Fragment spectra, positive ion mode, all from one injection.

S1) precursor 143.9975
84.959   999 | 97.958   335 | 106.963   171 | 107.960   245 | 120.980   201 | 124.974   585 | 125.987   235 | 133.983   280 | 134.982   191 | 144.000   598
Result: Reads as inorganic or metal-containing ion. (p = 0.80). Eluted at 75 s.

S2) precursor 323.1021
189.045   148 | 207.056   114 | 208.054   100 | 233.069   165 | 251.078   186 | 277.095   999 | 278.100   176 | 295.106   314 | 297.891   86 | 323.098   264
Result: Best ion formula, uncertain: C18H15N2O4+. This scan alone may not settle the call. (p = 0.70). Eluted at 101 s.
Fragment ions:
- m/z 295.106 C17H15N2O3+ loss of CO
- m/z 277.095 C17H13N2O2+ loss of CH2O2
- m/z 233.069 C15H9N2O+ loss of C3H6O3
- m/z 207.056 C13H7N2O+ loss of C5H8O3
Ranked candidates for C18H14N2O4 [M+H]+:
- CC(C(=O)O)N1C(=O)c2ccccc2N2C(=O)c3ccccc3C21 (in silico): 0.12
- none of these: 0.88

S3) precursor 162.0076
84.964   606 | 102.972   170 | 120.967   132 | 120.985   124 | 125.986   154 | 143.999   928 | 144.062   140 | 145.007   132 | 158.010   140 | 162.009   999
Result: Reads as inorganic or metal-containing ion. (p = 0.80). Eluted at 75 s.

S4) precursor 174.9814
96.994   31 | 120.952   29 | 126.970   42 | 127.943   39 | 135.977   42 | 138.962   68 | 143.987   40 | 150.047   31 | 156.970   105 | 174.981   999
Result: Reads as inorganic or metal-containing ion. This scan alone may not settle the call. (p = 0.72). Eluted at 98 s.

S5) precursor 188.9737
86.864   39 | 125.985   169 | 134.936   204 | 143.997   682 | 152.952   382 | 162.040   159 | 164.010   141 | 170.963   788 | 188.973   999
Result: Reads as inorganic or metal-containing ion. (p = 0.80). Eluted at 99 s.

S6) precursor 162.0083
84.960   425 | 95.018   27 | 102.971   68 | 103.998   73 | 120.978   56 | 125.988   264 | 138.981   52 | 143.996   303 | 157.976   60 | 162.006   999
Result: Reads as inorganic or metal-containing ion. (p = 0.80). Eluted at 105 s.

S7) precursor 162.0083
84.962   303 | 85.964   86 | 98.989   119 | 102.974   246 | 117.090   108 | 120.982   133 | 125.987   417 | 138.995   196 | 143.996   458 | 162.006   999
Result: Reads as inorganic or metal-containing ion. (p = 0.80). Eluted at 90 s.

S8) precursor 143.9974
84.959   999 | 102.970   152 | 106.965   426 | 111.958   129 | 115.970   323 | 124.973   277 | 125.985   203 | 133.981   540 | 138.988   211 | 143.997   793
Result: Reads as inorganic or metal-containing ion. (p = 0.80). Eluted at 74 s.

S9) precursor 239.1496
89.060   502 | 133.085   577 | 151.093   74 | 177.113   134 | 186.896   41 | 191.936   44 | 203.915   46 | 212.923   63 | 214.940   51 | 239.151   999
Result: Likely pentaethylene glycol, OCCOCCOCCOCCOCCO (C10H22O6, [M+H]+). Likely class: Organooxygen compounds. This scan alone may not settle the call. (p = 0.83). Eluted at 108 s.
Fragment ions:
- m/z 239.151 C10H23O6+ (precursor)
- m/z 177.113 C8H17O4+ loss of C2H6O2
- m/z 133.085 C6H13O3+ loss of C4H10O3
- m/z 89.060 C4H9O2+ loss of C6H14O4
Ranked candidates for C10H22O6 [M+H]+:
- pentaethylene glycol, OCCOCCOCCOCCOCCO: 0.83
- none of these: 0.17

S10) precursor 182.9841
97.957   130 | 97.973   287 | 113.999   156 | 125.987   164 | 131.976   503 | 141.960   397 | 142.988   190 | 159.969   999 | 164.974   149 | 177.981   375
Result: Reads as inorganic or metal-containing ion. (p = 0.80). Eluted at 72 s.

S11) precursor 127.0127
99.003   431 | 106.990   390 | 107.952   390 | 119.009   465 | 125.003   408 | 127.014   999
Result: Reads as inorganic or metal-containing ion. This scan alone may not settle the call. (p = 0.63). Eluted at 63 s.

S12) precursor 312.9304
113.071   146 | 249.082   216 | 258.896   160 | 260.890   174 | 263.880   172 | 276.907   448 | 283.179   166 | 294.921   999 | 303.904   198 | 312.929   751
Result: Precursor loses H2O to 294.921, 2 H2O to 276.907. Eluted at 64 s.

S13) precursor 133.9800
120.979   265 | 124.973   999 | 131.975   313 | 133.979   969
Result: Reads as inorganic or metal-containing ion. This scan alone may not settle the call. (p = 0.78). Eluted at 89 s.

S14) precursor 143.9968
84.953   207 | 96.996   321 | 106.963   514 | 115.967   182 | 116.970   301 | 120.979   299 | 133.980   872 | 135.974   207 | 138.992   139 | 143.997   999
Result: Reads as inorganic or metal-containing ion. This scan alone may not settle the call. (p = 0.70). Eluted at 79 s.

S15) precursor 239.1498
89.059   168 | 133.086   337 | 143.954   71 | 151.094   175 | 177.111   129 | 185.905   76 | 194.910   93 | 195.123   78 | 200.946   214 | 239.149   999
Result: Tentatively pentaethylene glycol, OCCOCCOCCOCCOCCO or a related isomer (C10H22O6, [M+H]+). Eluted at 101 s.

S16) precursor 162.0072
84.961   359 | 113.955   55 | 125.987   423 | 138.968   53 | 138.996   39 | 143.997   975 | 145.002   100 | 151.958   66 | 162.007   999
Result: Reads as inorganic or metal-containing ion. (p = 0.80). Eluted at 96 s.

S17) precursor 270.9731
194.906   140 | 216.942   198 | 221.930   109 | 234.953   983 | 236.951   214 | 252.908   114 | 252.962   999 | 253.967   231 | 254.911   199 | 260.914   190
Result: Formula candidates: C9H8BrN2O3+, score 0.11. Precursor loses H2O to 252.962, 2 H2O to 234.953, 3 H2O to 216.942. Eluted at 80 s.

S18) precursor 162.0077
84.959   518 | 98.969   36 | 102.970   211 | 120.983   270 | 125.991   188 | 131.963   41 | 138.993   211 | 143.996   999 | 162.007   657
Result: Reads as inorganic or metal-containing ion. (p = 0.80). Eluted at 74 s.

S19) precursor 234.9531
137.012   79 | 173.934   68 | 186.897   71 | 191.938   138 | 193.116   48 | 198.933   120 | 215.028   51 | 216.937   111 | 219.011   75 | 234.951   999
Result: Reads as inorganic or metal-containing ion. This scan alone may not settle the call. (p = 0.76). Eluted at 87 s.

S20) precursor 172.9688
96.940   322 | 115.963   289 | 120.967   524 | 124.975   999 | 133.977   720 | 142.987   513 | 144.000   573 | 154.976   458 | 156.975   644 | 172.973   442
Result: Reads as inorganic or metal-containing ion. This scan alone may not settle the call. (p = 0.78). Eluted at 64 s.

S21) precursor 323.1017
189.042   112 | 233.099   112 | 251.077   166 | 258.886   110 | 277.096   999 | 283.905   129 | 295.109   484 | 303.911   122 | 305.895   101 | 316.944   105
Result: Likely formula C18H14N2O4 ([M+H]+, ion C18H15N2O4+). This scan alone may not settle the call. (p = 0.71). Eluted at 92 s.
Fragment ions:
- m/z 295.109 C17H15N2O3+ loss of CO
- m/z 277.096 C17H13N2O2+ loss of CH2O2
Ranked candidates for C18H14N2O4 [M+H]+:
- CC(C(=O)O)N1C(=O)c2ccccc2N2C(=O)c3ccccc3C21 (in silico): 0.12
- none of these: 0.88

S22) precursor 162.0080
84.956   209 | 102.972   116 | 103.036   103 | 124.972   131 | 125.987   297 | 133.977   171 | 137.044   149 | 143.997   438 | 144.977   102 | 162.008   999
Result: Reads as inorganic or metal-containing ion. This scan alone may not settle the call. (p = 0.78). Eluted at 106 s.

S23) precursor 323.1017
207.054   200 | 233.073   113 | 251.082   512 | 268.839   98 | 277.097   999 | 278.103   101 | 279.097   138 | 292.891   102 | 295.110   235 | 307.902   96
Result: Likely formula C18H14N2O4 ([M+H]+, ion C18H15N2O4+). This scan alone may not settle the call. (p = 0.71). Eluted at 95 s.
Fragment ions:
- m/z 295.110 C17H15N2O3+ loss of CO
- m/z 277.097 C17H13N2O2+ loss of CH2O2
- m/z 251.082 C15H11N2O2+ loss of C3H4O2
- m/z 233.073 C15H9N2O+ loss of C3H6O3
- m/z 207.054 C13H7N2O+ loss of C5H8O3
Ranked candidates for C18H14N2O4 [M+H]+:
- CC(C(=O)O)N1C(=O)c2ccccc2N2C(=O)c3ccccc3C21 (in silico): 0.12
- none of these: 0.88

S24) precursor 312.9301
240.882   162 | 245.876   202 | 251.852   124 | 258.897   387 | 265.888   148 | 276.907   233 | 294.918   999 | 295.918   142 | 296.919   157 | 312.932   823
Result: Reads as inorganic or metal-containing ion. (p = 0.80). Eluted at 100 s.

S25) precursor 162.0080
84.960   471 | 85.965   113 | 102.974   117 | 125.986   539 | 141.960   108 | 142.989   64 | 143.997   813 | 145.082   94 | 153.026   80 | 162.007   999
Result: Reads as inorganic or metal-containing ion. (p = 0.80). Eluted at 90 s.

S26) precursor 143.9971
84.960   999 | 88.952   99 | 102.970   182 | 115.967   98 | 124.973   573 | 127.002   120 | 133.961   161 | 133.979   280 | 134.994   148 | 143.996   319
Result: Reads as inorganic or metal-containing ion. (p = 0.80). Eluted at 94 s.

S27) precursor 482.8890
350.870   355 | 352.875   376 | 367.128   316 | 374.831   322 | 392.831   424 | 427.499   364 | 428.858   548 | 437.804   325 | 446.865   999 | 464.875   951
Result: Precursor loses H2O to 464.875, 2 H2O to 446.865, 3 H2O to 428.858. Eluted at 93 s.

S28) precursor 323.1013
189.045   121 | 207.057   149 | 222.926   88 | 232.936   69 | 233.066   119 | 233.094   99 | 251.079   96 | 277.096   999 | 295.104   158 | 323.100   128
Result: Best ion formula, uncertain: C18H15N2O4+. This scan alone may not settle the call. (p = 0.69). Eluted at 98 s.
Fragment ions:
- m/z 323.100 C18H15N2O4+ (precursor)
- m/z 295.104 C17H15N2O3+ loss of CO
- m/z 277.096 C17H13N2O2+ loss of CH2O2
- m/z 251.079 C15H11N2O2+ loss of C3H4O2
- m/z 207.057 C13H7N2O+ loss of C5H8O3
Ranked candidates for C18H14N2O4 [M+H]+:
- CC(C(=O)O)N1C(=O)c2ccccc2N2C(=O)c3ccccc3C21 (in silico): 0.12
- none of these: 0.88

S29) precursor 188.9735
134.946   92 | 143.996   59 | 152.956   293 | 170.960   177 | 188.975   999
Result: Reads as inorganic or metal-containing ion. (p = 0.80). Eluted at 94 s.

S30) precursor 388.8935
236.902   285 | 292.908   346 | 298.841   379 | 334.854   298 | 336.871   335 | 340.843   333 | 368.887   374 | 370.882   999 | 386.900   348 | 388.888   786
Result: Precursor loses H2O to 370.882, HF to 368.887. Eluted at 100 s.

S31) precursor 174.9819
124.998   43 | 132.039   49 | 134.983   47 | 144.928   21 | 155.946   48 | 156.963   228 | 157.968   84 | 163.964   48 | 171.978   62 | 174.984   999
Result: Reads as inorganic or metal-containing ion. This scan alone may not settle the call. (p = 0.76). Eluted at 94 s.

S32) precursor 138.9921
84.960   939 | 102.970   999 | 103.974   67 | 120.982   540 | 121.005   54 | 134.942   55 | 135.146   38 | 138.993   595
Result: Reads as calcium adduct ion (CaCH7O5+). (p = 0.79). Eluted at 74 s.

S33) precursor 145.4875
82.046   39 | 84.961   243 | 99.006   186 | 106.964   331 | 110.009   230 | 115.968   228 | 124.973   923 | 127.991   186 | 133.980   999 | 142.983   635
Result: Reads as inorganic or metal-containing ion. (p = 0.80). Eluted at 96 s.

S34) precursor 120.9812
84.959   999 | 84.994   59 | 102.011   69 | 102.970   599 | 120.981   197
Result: Precursor loses H2O to 102.970, 2 H2O to 84.959. Eluted at 104 s.

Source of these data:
Source: Homo sapiens
Acquired on: maXis
Sample metadata: method: C18 reverse phase, ESI positive, maXis; clinical group: healthy; extract: ethanol-water 1:1; material: facial skin swab
Dataset: Shiseido skin samples
Repository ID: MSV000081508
